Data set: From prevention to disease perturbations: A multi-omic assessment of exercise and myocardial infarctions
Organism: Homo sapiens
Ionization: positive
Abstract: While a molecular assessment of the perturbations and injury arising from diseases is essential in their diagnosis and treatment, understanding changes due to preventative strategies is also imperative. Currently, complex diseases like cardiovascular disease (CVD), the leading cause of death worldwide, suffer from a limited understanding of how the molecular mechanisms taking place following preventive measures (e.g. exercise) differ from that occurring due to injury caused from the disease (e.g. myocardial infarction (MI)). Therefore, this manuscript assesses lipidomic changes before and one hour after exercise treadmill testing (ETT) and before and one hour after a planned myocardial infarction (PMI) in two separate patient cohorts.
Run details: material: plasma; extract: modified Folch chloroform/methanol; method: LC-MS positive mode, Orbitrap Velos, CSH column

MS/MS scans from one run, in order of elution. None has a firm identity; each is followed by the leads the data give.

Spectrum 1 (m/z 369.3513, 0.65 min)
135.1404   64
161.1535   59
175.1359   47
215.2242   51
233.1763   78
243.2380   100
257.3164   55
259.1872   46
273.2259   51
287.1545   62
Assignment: Composition C27H45+; not identified further. This scan alone may not settle the call. Much of the strong signal is not assigned to this ion.

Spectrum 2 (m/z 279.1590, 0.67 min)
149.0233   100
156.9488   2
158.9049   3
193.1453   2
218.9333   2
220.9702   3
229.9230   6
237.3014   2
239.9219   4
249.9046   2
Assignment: Formula candidates: C16H23O4+ 0.12. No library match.

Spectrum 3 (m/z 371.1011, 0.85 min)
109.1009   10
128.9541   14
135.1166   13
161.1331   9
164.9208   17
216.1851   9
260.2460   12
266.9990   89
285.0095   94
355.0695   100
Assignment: Likely siloxane background ion. Estimated probability 0.95.

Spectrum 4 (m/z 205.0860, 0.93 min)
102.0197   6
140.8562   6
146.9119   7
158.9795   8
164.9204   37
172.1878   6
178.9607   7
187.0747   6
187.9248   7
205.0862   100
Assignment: Tentative composition C12H13O3+. This scan alone may not settle the call.

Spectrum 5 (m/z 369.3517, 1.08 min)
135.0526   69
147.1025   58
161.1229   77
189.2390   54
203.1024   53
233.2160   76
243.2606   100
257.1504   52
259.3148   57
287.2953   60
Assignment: Composition C27H45+; not identified further. This scan alone may not settle the call. Much of the strong signal is not assigned to this ion.

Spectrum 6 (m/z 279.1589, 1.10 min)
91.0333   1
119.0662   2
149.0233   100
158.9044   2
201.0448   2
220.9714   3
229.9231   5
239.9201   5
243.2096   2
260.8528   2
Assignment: C16H23O4+; most likely C16H22O4 as [M+H]+. No structure assigned. Class: Benzene and substituted derivatives. This scan alone may not settle the call. Estimated probability 0.90.
Fragment ions: 149.0233: C8H5O3+
Candidates for C16H22O4 [M+H]+, with the chance of each: Dibutyl phthalate, CCCCOC(=O)c1ccccc1C(=O)OCCCC, p=0.29; Diisobutyl phthalate, CC(C)COC(=O)c1ccccc1C(=O)OCC(C)C, p=0.09; MEHP, CCCCC(CC)COC(=O)c1ccccc1C(=O)O, p=0.06; Octyl hydrogen phthalate, CCCCCCCCOC(=O)c1ccccc1C(=O)O, p=0.04; other, p=0.52

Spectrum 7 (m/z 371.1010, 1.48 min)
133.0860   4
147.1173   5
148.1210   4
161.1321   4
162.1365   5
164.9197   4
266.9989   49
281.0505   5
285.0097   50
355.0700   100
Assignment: Likely siloxane background ion. Estimated probability 0.95.

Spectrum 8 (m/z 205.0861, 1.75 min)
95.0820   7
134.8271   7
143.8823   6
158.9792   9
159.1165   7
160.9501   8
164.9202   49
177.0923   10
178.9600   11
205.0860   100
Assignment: Tentative composition C12H13O3+. This scan alone may not settle the call.

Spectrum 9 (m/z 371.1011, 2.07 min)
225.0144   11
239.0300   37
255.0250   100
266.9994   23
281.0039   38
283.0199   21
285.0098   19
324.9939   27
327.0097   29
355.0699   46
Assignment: Likely siloxane background ion. This scan alone may not settle the call. Estimated probability 0.93.

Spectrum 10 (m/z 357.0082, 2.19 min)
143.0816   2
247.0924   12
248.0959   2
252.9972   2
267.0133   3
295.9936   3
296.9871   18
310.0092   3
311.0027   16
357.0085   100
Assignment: Precursor loses CH2O2 to 311.0027, C2H4O2 to 296.9871. Fragments with one fitting formula: 143.0816 C6H11N2O2+. Formula: undetermined. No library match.

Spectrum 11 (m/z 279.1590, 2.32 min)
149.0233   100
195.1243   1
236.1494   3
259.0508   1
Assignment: C16H23O4+; most likely C16H22O4 as [M+H]+. No structure assigned. Class: Benzene and substituted derivatives. Estimated probability 0.72.
Fragment ions: 149.0233: C8H5O3+
Candidates for C16H22O4 [M+H]+, with the chance of each: Dibutyl phthalate, CCCCOC(=O)c1ccccc1C(=O)OCCCC, p=0.27; Octyl hydrogen phthalate, CCCCCCCCOC(=O)c1ccccc1C(=O)O, p=0.04; Diisobutyl phthalate, CC(C)COC(=O)c1ccccc1C(=O)OCC(C)C, p=0.04; other, p=0.65

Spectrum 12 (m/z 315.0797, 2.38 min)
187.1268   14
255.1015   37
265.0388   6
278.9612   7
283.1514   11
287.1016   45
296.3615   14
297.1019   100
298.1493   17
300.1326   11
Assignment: Composition C10H16N2NaO8+; not identified further. Another ion of the same compound would help confirm this. Much of the strong signal is not assigned to this ion.

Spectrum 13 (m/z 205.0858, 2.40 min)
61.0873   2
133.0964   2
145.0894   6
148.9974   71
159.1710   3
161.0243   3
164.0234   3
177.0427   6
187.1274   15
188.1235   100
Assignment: Tentative composition C12H13O3+. This scan alone may not settle the call. Much of the strong signal is not assigned to this ion.

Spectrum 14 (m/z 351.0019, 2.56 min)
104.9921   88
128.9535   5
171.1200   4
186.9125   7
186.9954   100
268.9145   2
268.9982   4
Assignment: Reads as salt cluster ion (C8H12O8Na5+). Estimated probability 0.97.

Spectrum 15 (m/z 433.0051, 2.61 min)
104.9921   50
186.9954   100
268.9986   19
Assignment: Reads as salt cluster ion (C10H15O10Na6+). Estimated probability 0.87.

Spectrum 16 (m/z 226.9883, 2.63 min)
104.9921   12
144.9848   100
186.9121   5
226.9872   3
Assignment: Reads as salt cluster ion (C4H7O5Na4+). Estimated probability 0.97.

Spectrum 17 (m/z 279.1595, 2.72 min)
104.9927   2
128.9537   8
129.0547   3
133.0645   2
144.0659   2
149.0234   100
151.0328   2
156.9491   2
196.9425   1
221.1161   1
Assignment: C16H23O4+; most likely C16H22O4 as [M+H]+. No structure assigned. Class: Benzene and substituted derivatives. Estimated probability 0.97.
Fragment ions: 149.0234: C8H5O3+
Candidates for C16H22O4 [M+H]+, with the chance of each: Dibutyl phthalate, CCCCOC(=O)c1ccccc1C(=O)OCCCC, p=0.30; Diisobutyl phthalate, CC(C)COC(=O)c1ccccc1C(=O)OCC(C)C, p=0.11; MEHP, CCCCC(CC)COC(=O)c1ccccc1C(=O)O, p=0.07; Octyl hydrogen phthalate, CCCCCCCCOC(=O)c1ccccc1C(=O)O, p=0.05; other, p=0.47

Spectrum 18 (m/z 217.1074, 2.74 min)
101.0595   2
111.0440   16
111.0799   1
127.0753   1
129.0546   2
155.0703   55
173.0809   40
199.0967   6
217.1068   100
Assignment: Precursor loses H2O to 199.0967. Formula candidates: C10H17O5+ 0.85. If right, neutral C10H16O5, [M+H]+. Assuming C10H17O5+: main product ions: 199.0967 C10H15O4+, 173.0809 C8H13O4+, 155.0703 C8H11O3+, 111.0440 C6H7O2+. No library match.

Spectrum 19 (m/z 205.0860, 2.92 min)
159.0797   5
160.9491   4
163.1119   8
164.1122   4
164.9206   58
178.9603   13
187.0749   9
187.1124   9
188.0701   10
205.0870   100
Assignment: Tentative composition C12H13O3+. This scan alone may not settle the call.

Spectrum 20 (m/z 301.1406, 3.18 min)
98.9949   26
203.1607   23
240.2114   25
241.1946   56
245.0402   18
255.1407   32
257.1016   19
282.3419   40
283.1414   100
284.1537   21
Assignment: Tentative composition C16H22NaO4+. Another ion of the same compound would help confirm this.

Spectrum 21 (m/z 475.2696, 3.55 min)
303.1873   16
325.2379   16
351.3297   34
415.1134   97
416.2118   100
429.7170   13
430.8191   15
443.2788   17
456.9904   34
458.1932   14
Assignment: Tentative composition C28H35N4O3+. This scan alone may not settle the call. Much of the strong signal is not assigned to this ion.

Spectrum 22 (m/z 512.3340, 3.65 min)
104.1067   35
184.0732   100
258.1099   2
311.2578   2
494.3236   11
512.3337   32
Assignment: Tentatively the lipid LPC 16:0;O (C24H50NO8P, [M+H]+). Estimated probability 0.99.
Fragment ions: 512.3337: C24H51NO8P+ (precursor); 494.3236: C24H49NO7P+ loss of H2O; 184.0732: C5H15NO4P+; 104.1067: C5H14NO+

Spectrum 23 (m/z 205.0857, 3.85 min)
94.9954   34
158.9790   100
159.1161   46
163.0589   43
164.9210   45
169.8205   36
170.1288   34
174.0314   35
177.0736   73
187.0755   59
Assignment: Composition C12H13O3+; not identified further. This scan alone may not settle the call.

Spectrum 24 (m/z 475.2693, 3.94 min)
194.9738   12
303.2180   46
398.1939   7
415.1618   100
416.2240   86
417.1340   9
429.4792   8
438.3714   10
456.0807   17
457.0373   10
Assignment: Tentative composition C28H35N4O3+. This scan alone may not settle the call.

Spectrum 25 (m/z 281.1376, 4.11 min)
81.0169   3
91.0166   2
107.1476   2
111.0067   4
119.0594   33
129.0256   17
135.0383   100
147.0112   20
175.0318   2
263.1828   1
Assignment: Composition C15H21O5+; not identified further. This scan alone may not settle the call. Much of the strong signal is not assigned to this ion.

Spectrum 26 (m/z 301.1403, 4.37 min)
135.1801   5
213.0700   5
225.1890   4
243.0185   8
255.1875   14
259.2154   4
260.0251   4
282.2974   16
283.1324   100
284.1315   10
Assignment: Tentative composition C16H22NaO4+. This scan alone may not settle the call.

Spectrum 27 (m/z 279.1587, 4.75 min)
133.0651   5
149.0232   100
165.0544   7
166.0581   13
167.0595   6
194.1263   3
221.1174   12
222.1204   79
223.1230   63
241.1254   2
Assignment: C16H23O4+; most likely C16H22O4 as [M+H]+. No structure assigned.

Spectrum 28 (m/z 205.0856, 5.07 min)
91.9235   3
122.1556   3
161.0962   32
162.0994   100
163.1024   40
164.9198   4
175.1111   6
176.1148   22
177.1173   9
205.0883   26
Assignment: Tentative composition C12H13O3+. This scan alone may not settle the call.

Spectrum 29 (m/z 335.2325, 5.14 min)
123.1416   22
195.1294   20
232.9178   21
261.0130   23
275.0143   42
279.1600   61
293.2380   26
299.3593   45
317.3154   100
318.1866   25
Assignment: Tentative composition C19H31N2O3+. This scan alone may not settle the call. Much of the strong signal is not assigned to this ion.

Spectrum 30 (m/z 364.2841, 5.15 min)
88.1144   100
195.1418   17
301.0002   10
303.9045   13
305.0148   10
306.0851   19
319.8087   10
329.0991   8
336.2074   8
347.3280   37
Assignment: Tentative composition C22H38NO3+. Much of the strong signal is not assigned to this ion.
